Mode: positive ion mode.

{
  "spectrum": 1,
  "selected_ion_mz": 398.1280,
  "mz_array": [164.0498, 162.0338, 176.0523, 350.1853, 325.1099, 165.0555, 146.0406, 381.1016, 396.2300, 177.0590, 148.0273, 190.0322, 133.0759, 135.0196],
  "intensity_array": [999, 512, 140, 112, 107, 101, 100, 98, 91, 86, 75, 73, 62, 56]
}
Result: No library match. No confident formula. RT = 0.3 min

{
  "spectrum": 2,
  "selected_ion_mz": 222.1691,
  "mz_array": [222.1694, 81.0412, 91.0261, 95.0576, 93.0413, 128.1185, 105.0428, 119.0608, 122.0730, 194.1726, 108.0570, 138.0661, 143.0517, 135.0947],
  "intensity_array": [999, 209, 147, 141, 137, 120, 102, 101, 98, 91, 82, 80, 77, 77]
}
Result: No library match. No confident formula. Losses from the precursor: CO to 194.1726. Fragments with one fitting formula: 128.1185 C6H14N3+. RT = 0.5 min

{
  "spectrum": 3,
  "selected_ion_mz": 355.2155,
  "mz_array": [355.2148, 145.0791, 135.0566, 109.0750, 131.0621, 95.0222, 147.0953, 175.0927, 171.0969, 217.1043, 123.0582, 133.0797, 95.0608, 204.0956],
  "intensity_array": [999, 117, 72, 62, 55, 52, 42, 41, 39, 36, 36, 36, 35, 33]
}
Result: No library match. No confident formula. Fragments with one fitting formula: 95.0608 C5H7N2+. RT = 2.0 min

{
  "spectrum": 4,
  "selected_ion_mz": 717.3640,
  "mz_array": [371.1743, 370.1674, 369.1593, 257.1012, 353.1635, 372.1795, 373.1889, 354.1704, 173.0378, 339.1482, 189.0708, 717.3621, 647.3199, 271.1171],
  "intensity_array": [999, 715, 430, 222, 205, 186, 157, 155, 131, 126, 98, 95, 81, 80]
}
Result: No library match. Formula candidates: C34H57N2O12S+ 0.11. RT = 2.4 min

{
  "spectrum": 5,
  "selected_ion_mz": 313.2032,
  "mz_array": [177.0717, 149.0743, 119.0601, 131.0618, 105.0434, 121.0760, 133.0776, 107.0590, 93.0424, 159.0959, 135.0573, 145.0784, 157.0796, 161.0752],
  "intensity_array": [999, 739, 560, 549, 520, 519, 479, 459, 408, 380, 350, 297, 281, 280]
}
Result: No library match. No confident formula. Fragments with one fitting formula: 119.0601 C7H7N2+. RT = 4.9 min

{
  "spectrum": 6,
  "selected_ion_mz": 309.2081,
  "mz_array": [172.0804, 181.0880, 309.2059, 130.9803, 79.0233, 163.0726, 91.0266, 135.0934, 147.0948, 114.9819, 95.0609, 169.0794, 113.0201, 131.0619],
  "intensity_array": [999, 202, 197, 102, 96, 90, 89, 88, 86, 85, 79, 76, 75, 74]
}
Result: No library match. No confident formula. Fragments with one fitting formula: 95.0609 C5H7N2+. RT = 7.6 min

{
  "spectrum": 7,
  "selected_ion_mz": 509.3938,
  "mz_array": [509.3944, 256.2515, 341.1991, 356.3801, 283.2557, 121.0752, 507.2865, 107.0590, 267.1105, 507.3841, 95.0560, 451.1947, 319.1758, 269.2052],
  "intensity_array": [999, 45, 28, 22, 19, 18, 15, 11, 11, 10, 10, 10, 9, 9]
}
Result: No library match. No confident formula. RT = 10.0 min

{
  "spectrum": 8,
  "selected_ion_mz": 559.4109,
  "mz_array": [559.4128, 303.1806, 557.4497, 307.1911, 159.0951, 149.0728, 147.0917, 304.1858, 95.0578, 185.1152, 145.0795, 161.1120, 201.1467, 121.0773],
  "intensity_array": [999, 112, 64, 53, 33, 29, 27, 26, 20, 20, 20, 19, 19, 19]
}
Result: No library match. No confident formula. Fragments with one fitting formula: 147.0917 C9H11N2+. RT = 10.5 min

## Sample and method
Source: Sarcophyton glaucum
Acquired on: maXis
Extract: dichloromethane-methanol (1:1)
Latitude and longitude as deposited: 7.21 N, 134.38 E
Method: C18 reverse phase, ESI positive, maXis
Material: soft coral tissue, dried
Genotype: clade D
Study: Sarcophyton coral samples from Palau
Tags: coral
Repository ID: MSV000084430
